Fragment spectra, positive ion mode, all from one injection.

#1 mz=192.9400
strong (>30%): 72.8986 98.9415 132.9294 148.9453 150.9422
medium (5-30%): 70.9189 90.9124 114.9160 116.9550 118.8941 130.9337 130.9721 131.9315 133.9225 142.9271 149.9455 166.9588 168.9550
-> Likely inorganic or metal-containing ion. Confidence 0.80. Eluted at 9.7 min.

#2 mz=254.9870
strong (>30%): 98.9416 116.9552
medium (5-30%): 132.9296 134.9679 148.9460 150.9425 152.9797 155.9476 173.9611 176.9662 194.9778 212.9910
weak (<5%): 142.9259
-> Likely inorganic or metal-containing ion. Confidence 0.80. Eluted at 9.7 min.

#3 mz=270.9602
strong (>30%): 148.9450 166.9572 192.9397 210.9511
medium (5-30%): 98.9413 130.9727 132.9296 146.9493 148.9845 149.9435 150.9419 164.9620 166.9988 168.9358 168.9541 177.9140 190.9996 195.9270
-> Likely inorganic or metal-containing ion. Confidence 0.80. Eluted at 10.0 min.

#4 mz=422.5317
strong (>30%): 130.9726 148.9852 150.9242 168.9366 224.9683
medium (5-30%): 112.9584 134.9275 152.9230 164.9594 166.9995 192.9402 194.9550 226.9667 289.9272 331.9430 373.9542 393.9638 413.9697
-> Likely inorganic or metal-containing ion. Confidence 0.80. Eluted at 9.9 min.

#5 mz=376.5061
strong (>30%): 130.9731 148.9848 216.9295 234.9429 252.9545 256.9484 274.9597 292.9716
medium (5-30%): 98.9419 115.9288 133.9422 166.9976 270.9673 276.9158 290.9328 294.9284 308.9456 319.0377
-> Likely inorganic or metal-containing ion. Confidence 0.80. Eluted at 9.7 min.

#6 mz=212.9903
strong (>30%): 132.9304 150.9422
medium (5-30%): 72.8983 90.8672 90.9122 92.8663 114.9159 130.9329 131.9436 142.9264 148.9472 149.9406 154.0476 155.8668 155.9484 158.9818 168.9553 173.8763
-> Likely inorganic or metal-containing ion. Confidence 0.80. Eluted at 9.7 min.

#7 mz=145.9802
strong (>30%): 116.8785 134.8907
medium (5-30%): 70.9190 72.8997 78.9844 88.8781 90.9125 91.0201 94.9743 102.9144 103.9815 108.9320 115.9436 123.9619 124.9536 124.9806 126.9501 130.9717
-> Likely inorganic or metal-containing ion. Confidence 0.80. Eluted at 10.0 min.

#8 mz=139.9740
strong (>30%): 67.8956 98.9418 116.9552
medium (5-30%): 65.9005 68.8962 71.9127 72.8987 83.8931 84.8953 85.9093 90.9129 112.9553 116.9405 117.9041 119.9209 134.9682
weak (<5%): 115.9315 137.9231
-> Likely inorganic or metal-containing ion. Confidence 0.80. Eluted at 9.6 min.

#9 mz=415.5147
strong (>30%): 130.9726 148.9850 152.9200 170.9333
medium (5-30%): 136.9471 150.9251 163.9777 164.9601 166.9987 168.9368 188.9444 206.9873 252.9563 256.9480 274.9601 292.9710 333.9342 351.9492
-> Likely inorganic or metal-containing ion. Confidence 0.80. Eluted at 9.9 min.

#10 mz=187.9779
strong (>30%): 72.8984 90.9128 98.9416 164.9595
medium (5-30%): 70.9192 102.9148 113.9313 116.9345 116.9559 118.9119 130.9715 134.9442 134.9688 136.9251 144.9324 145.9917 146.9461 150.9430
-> Likely inorganic or metal-containing ion. Confidence 0.80. Eluted at 9.7 min.

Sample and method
MS platform: impact HD
Run type: pooled QC
Data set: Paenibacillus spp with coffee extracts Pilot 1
